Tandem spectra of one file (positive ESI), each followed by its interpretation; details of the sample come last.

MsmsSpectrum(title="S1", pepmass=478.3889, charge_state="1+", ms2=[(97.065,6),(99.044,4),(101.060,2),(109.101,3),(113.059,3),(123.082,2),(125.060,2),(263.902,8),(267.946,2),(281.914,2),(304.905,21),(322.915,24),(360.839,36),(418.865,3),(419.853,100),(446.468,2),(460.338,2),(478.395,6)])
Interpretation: Best ion formula, uncertain: C29H52NO4+. This scan alone may not settle the call. Much of the strong signal is not assigned to this ion. Eluted at 29.9 min.

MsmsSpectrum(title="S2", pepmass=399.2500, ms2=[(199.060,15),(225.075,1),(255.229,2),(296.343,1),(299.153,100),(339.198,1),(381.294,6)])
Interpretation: Ion formula C18H40O7P+; adduct and structure open. This scan alone may not settle the call. Much of the strong signal is not assigned to this ion. Eluted at 30.0 min.

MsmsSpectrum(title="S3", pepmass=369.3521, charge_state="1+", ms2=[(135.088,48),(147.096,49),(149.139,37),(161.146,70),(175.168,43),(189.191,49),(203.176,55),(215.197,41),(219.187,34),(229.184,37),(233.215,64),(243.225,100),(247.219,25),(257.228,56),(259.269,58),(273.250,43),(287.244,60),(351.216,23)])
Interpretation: Best ion formula, uncertain: C27H45+. This scan alone may not settle the call. Much of the strong signal is not assigned to this ion. Eluted at 30.0 min.

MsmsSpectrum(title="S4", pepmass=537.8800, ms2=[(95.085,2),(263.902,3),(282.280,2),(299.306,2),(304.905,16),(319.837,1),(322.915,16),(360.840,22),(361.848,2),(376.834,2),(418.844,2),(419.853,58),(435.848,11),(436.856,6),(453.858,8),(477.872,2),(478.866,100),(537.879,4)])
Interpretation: Reads as inorganic or metal-containing ion. (p = 0.80). Eluted at 30.0 min.

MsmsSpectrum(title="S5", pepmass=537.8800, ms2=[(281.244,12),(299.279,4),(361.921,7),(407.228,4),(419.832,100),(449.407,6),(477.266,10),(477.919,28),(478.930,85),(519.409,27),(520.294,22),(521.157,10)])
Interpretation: Reads as inorganic or metal-containing ion. This scan alone may not settle the call. (p = 0.78). Eluted at 30.1 min.

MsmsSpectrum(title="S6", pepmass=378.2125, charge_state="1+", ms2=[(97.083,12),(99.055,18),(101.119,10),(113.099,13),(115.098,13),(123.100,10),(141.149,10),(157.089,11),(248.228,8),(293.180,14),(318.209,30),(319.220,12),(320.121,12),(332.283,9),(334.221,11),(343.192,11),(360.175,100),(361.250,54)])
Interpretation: By mass alone: 115.098 C4H11N4+, 99.055 C4H7N2O+. Formula: undetermined. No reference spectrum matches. Eluted at 30.1 min.

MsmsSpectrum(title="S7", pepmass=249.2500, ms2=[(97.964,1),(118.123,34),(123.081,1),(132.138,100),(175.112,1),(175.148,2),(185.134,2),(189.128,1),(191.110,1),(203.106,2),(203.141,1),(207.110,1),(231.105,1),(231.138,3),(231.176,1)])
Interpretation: Formula: undetermined. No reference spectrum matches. Eluted at 30.1 min.

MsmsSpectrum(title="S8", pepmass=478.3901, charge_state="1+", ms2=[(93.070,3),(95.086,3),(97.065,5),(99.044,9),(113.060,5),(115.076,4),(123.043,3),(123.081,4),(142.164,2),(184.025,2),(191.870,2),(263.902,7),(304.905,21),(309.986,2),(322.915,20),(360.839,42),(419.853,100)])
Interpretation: Best ion formula, uncertain: C29H52NO4+. This scan alone may not settle the call. Much of the strong signal is not assigned to this ion. Eluted at 30.1 min.

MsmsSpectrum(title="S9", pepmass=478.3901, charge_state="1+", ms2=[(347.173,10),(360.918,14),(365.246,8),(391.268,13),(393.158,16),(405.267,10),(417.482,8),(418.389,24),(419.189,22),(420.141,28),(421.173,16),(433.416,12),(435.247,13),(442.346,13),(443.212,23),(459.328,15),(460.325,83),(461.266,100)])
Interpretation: Best ion formula, uncertain: C29H52NO4+. This scan alone may not settle the call. Eluted at 30.1 min.

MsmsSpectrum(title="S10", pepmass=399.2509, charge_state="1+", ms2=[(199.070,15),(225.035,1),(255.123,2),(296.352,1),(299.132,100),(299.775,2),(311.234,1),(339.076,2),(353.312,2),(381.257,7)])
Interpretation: Ion formula C18H40O7P+; adduct and structure open. This scan alone may not settle the call. Much of the strong signal is not assigned to this ion. Eluted at 30.2 min.

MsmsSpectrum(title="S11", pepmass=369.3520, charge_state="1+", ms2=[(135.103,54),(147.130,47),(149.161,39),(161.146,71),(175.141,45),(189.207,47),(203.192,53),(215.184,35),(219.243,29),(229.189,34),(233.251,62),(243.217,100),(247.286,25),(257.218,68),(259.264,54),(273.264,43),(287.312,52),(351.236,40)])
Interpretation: Ion formula C27H45+; adduct and structure open. This scan alone may not settle the call. Much of the strong signal is not assigned to this ion. Eluted at 30.2 min.

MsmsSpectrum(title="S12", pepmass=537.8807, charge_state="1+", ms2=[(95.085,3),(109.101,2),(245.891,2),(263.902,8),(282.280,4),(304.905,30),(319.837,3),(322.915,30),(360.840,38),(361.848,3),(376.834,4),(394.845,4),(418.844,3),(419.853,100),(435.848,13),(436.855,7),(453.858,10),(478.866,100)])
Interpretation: Reads as inorganic or metal-containing ion. (p = 0.80). Eluted at 30.2 min.

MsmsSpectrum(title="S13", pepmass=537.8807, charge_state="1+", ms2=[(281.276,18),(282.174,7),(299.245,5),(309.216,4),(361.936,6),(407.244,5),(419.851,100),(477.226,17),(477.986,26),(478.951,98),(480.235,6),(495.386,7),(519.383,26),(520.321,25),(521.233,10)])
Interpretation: Reads as inorganic or metal-containing ion. This scan alone may not settle the call. (p = 0.78). Eluted at 30.3 min.

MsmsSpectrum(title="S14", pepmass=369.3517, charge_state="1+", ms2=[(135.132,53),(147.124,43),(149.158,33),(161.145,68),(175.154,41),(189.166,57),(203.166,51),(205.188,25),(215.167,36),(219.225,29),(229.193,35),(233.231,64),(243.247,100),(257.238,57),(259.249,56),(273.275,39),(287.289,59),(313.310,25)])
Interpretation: Best ion formula, uncertain: C27H45+. This scan alone may not settle the call. Much of the strong signal is not assigned to this ion. Eluted at 30.4 min.

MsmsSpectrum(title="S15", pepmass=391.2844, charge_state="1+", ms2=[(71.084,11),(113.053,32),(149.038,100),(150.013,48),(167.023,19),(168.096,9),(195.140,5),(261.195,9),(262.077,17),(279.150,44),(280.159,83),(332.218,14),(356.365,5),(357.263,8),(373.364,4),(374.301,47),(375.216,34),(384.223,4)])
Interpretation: Best ion formula, uncertain: C24H39O4+. Much of the strong signal is not assigned to this ion. Eluted at 30.4 min.

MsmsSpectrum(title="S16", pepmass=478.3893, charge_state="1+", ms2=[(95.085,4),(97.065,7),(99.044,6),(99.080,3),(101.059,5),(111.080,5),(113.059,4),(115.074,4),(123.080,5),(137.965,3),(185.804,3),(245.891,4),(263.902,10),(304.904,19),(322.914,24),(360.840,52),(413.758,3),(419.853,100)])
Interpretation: Best ion formula, uncertain: C29H52NO4+. This scan alone may not settle the call. Much of the strong signal is not assigned to this ion. Eluted at 30.4 min.

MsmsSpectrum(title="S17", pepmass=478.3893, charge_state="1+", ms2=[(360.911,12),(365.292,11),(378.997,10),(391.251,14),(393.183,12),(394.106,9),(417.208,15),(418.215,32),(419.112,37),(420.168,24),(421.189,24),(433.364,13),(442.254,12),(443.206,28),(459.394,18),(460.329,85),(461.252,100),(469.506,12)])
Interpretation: Best ion formula, uncertain: C29H52NO4+. This scan alone may not settle the call. Eluted at 30.5 min.

MsmsSpectrum(title="S18", pepmass=399.2510, charge_state="1+", ms2=[(98.984,14,"H4O4P+"),(101.096,17,"C6H13O+ from *CCOCCCC"),(109.101,3),(111.044,3),(123.042,5),(125.000,8,"C2H6O4P+"),(143.010,27,"C2H8O5P+"),(181.084,3),(195.099,4),(199.073,100,"C6H16O5P+"),(213.055,13),(243.100,4,"C8H20O6P+"),(267.120,9),(296.295,9),(299.163,14,"C12H28O6P+ from *OP(=O)(OCCOCCCC)OCCOCCCC"),(309.280,4),(353.320,5),(381.315,6)])
Interpretation: [M+H]+ of C18H39O7P, probably Tri(butoxyethyl)phosphate, CCCCOCCOP(=O)(OCCOCCCC)OCCOCCCC. (p = 0.89). Eluted at 30.5 min.
Ranked candidates for C18H39O7P [M+H]+: Tri(butoxyethyl)phosphate, CCCCOCCOP(=O)(OCCOCCCC)OCCOCCCC (0.89); none of these (0.11)

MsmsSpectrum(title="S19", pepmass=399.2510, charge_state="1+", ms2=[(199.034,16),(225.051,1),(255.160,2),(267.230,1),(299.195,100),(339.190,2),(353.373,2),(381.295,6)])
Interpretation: Ion formula C18H40O7P+; adduct and structure open. This scan alone may not settle the call. Eluted at 30.5 min.

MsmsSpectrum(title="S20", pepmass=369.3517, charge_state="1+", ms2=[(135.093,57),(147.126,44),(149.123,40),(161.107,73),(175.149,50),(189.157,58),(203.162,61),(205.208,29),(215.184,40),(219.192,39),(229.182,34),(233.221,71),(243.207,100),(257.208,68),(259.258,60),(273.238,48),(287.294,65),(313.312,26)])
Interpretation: By mass alone: 161.107 C10H13N2+. Formula: undetermined. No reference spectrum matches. Eluted at 30.5 min.

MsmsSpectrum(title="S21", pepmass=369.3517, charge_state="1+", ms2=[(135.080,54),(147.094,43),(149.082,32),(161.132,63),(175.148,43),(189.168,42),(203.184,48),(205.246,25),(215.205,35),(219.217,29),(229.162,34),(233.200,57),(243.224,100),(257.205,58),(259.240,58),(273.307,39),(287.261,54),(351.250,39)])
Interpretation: Best ion formula, uncertain: C27H45+. This scan alone may not settle the call. Eluted at 30.7 min.

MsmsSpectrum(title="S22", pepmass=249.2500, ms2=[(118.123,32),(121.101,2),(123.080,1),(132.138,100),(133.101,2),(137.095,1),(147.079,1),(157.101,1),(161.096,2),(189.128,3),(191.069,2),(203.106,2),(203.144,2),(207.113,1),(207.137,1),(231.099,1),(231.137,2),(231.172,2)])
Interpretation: Formula: undetermined. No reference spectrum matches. Eluted at 30.7 min.

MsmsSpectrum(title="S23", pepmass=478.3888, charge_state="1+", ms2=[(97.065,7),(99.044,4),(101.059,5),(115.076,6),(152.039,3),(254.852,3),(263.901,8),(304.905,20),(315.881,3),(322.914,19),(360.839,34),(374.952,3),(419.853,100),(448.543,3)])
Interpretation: Best ion formula, uncertain: C29H52NO4+. This scan alone may not settle the call. Much of the strong signal is not assigned to this ion. Eluted at 30.8 min.

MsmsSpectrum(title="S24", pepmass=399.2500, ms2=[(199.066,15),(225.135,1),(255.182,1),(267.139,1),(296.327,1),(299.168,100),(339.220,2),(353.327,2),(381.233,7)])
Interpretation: Ion formula C18H40O7P+; adduct and structure open. This scan alone may not settle the call. Much of the strong signal is not assigned to this ion. Eluted at 30.8 min.

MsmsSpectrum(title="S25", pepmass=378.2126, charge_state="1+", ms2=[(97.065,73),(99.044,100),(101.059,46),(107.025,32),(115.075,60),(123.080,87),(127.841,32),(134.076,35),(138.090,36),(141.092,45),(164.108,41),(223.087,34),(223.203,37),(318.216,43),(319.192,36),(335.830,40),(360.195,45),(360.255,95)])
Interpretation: Best ion formula, uncertain: C17H32NO8+. This spectrum alone may not be enough to confirm it. Eluted at 30.8 min.

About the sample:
MS platform: LTQ Velos ETD
Preparation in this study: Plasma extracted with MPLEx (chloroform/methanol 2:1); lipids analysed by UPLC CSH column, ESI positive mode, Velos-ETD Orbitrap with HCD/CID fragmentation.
Run type: pooled QC
Method: LC-MS/MS lipidomics, positive mode
Title: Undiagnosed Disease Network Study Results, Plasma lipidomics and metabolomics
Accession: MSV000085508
